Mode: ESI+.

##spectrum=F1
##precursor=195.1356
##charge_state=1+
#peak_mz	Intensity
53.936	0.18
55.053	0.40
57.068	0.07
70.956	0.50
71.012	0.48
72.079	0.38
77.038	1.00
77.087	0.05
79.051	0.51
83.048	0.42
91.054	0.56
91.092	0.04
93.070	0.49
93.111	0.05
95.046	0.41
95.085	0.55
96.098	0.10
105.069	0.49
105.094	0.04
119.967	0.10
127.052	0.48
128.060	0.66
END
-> Best ion formula, uncertain: C12H19O2+. Retention time: 27.8 min.
Peak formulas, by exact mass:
  105.069 = C8H9+ (C4H10O2 lost)
  95.085 = C7H11+
  91.054 = C7H7+
  83.048 = C5H7O+
  77.038 = C6H5+
  71.012 = C3H3O2+
  55.053 = C4H7+
Candidates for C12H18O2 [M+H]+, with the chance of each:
  0.23 Sedanolide, CCCCC1OC(=O)C2=CCCCC21
  0.77 none of these

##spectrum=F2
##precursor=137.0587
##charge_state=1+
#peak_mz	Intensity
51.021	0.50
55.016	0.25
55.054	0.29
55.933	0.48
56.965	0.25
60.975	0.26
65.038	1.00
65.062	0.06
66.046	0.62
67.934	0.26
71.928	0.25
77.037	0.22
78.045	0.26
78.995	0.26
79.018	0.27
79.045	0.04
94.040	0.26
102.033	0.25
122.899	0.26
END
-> Ion formula C8H9O2+; adduct and structure open. Retention time: 18.2 min.

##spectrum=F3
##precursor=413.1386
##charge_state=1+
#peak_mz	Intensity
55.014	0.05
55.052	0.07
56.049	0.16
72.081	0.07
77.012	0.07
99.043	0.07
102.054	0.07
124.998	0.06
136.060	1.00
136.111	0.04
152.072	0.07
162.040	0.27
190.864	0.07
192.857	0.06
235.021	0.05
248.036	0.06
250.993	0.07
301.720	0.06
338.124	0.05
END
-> [M+H]+ of C15H20N6O8, probably N6-Threonylcarbamoyladenosine, CC(O)C(NC(=O)Nc1ncnc2c1ncn2C1OC(CO)C(O)C1O)C(=O)O. Class: Purine nucleosides. Retention time: 19.0 min.
Peak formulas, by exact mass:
  235.021 = C11H7O6+
  162.040 = C6H4N5O+
  136.111 = C9H14N+
  124.998 = C4HN2O3+
  102.054 = C4H8NO2+
  99.043 = C5H7O2+
  77.012 = C4HN2+
  72.081 = C4H10N+
  56.049 = C3H6N+
Candidates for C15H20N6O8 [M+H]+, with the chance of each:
  0.75 N6-Threonylcarbamoyladenosine, CC(O)C(NC(=O)Nc1ncnc2c1ncn2C1OC(CO)C(O)C1O)C(=O)O
  0.05 CC(O)C(N)C(=O)OC(=O)Nc1ncnc2c1ncn2C1OC(CO)C(O)C1O
  0.20 none of these

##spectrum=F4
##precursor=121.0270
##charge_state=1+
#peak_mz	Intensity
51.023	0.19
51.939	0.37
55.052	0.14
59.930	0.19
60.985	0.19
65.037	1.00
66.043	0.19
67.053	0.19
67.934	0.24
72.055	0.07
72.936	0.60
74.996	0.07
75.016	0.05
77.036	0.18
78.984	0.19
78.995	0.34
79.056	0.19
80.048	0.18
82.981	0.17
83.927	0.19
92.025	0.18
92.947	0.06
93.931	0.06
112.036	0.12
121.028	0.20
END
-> Best ion formula, uncertain: C7H5O2+. This scan alone may not settle the call. Much of the strong signal is not assigned to this ion. Retention time: 13.2 min.

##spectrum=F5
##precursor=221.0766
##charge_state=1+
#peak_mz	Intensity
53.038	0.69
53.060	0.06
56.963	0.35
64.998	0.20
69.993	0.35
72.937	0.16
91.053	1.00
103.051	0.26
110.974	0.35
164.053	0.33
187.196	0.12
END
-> C10H14NaO4+; most likely C10H14O4 as [M+Na]+. No structure assigned. Retention time: 18.8 min.
Peak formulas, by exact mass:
  91.053 = C7H7+
  64.998 = C2H2NaO+
  53.038 = C4H5+
Candidates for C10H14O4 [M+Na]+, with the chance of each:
  0.44 Guaifenesin, COc1ccccc1OCC(O)CO
  0.03 2-methoxycarbonyl-1-methylcyclohex-2-ene-1-carboxylic acid, COC(=O)C1=CCCCC1(C)C(=O)O
  0.53 none of these

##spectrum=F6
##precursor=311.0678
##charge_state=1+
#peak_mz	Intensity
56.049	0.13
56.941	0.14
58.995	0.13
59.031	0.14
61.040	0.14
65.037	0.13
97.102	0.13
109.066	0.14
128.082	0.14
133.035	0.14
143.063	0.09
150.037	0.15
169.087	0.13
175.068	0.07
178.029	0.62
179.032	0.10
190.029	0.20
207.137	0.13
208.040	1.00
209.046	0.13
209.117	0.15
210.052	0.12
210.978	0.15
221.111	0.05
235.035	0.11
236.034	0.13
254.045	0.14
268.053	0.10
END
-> Fragments with one fitting formula: 65.037 C5H5+, 56.049 C3H6N+. No formula scored well. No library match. Retention time: 22.2 min.

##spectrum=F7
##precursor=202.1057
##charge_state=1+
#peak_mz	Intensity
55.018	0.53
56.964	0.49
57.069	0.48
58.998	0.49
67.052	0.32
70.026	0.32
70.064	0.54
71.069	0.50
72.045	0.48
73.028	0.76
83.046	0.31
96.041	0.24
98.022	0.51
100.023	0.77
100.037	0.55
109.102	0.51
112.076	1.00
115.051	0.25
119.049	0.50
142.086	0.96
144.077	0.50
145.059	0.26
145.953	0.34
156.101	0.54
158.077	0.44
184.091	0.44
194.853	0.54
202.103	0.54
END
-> Losses from the precursor: CH2O2 to 156.101, C5H8O4 to 70.064. Fragments with one fitting formula: 156.101 C8H14NO2+, 145.059 C5H9N2O3+, 142.086 C7H12NO2+, 98.022 C4H4NO2+, 73.028 C3H5O2+, 70.064 C4H8N+, 57.069 C4H9+, 55.018 C3H3O+. No formula scored well. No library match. Retention time: 3.2 min.

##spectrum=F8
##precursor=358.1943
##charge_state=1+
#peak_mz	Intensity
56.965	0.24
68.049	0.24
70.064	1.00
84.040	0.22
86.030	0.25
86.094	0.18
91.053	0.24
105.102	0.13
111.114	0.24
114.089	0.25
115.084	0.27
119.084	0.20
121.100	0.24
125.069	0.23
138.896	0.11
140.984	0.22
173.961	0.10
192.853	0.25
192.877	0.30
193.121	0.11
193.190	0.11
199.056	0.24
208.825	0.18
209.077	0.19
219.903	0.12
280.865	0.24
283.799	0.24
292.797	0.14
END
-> Best ion formula, uncertain: C16H28N3O6+. This scan alone may not settle the call. Retention time: 5.7 min.

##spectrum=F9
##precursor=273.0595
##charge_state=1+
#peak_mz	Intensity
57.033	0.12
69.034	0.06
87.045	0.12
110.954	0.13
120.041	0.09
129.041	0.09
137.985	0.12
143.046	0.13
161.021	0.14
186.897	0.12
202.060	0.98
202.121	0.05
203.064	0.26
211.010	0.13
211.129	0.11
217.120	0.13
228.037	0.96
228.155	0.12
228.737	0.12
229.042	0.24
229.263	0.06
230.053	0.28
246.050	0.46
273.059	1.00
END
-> Best ion formula, uncertain: C12H9N4O4+. Retention time: 20.6 min.
Peak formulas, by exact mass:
  273.059 = C12H9N4O4+ precursor
  246.050 = C11H8N3O4+ (HCN lost)
  230.053 = C11H8N3O3+ (HNCO lost)
  228.037 = C11H6N3O3+ (CH3NO lost)
  202.060 = C10H8N3O2+ (C2HNO2 lost)
  143.046 = C8H5N3+•
  69.034 = C4H5O+

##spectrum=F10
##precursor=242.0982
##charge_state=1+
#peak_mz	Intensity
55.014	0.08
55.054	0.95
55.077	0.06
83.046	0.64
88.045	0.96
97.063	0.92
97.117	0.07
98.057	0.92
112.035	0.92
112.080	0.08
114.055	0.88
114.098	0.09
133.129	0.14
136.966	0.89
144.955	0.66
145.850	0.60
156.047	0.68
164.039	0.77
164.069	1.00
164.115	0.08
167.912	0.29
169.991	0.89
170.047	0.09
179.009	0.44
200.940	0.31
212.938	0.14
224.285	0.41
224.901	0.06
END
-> Ion formula C9H17NNaO5+; adduct and structure open. Another ion of the same compound would help confirm this. Much of the strong signal is not assigned to this ion. Retention time: 3.3 min.

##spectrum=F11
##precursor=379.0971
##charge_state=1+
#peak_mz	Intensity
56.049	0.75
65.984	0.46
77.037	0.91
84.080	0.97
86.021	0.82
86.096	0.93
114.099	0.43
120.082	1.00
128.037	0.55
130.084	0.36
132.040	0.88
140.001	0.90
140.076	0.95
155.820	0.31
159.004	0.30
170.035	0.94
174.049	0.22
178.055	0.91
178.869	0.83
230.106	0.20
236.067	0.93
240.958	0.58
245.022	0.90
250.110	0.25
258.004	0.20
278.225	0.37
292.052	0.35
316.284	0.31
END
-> Fragments with one fitting formula: 86.096 C5H12N+, 84.080 C5H10N+, 77.037 C6H5+, 56.049 C3H6N+. No formula scored well. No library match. Retention time: 19.8 min.

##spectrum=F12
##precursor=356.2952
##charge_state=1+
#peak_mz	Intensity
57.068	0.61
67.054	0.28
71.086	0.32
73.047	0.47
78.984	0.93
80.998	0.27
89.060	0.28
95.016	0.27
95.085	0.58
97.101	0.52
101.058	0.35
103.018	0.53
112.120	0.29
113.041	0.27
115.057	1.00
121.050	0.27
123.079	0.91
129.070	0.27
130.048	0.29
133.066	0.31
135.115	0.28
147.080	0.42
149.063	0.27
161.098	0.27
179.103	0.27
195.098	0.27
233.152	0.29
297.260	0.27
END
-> Fragments with one fitting formula: 130.048 C5H8NO3+, 97.101 C7H13+, 95.085 C7H11+, 89.060 C4H9O2+, 71.086 C5H11+, 67.054 C5H7+, 57.068 C4H9+. No formula scored well. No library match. Retention time: 37.7 min.

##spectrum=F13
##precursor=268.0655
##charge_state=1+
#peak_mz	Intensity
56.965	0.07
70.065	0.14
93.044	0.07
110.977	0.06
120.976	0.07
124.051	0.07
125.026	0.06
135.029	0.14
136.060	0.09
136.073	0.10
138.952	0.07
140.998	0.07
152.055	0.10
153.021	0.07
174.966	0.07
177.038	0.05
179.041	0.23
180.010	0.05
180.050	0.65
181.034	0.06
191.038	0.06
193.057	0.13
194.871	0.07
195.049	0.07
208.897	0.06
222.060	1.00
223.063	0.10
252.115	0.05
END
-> Best ion formula, uncertain: C9H10N5O5+. Retention time: 2.5 min.
Peak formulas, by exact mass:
  222.060 = C8H8N5O3+ (CH2O2 lost)
  195.049 = C7H7N4O3+ (C2H3NO2 lost)
  193.057 = C7H7N5O2+•
  191.038 = C4H7N4O5+ (C5H3N lost)
  181.034 = C6H5N4O3+ (C3H5NO2 lost)
  180.050 = C6H6N5O2+ (C3H4O3 lost)
  136.073 = C6H8N4+•
  135.029 = C5H3N4O+
  93.044 = C5H5N2+
Candidates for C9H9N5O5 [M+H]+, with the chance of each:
  0.29 2-amino-4-oxo-6-(1',2'-dioxoprolyl)-7,8-dihydroxypteridine, CC(=O)C(=O)C1=Nc2c(nc(N)[nH]c2=O)N(O)C1O
  0.10 Nc1nc2nc(CC(O)C(=O)O)c(=O)[nH]c2c(=O)[nH]1
  0.04 NC(CNc1ccc([N+](=O)[O-])c2nonc12)C(=O)O
  0.57 none of these

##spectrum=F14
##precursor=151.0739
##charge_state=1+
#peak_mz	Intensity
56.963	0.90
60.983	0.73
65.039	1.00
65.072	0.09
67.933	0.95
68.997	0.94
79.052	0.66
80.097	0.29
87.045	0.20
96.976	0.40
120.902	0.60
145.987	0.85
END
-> C9H11O2+; most likely C9H10O2 as [M+H]+. No structure assigned. Much of the strong signal is not assigned to this ion. Retention time: 10.5 min.

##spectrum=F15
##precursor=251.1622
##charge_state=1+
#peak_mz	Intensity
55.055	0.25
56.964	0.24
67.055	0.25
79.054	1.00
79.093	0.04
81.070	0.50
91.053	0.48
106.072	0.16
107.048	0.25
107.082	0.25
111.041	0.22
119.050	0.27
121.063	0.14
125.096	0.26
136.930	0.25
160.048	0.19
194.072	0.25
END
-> C15H23O3+; most likely C15H22O3 as [M+H]+. No structure assigned. Retention time: 25.3 min.
Peak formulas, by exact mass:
  125.096 = C8H13O+
  121.063 = C8H9O+
  107.048 = C7H7O+
  91.053 = C7H7+
  81.070 = C6H9+
  79.054 = C6H7+
  55.055 = C4H7+

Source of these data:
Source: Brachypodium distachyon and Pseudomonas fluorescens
Instrument: 6520 Quadrupole Time-of-Flight LC/MS
Strain: Bd21 and SBW25
Material: plant growth solution
Study: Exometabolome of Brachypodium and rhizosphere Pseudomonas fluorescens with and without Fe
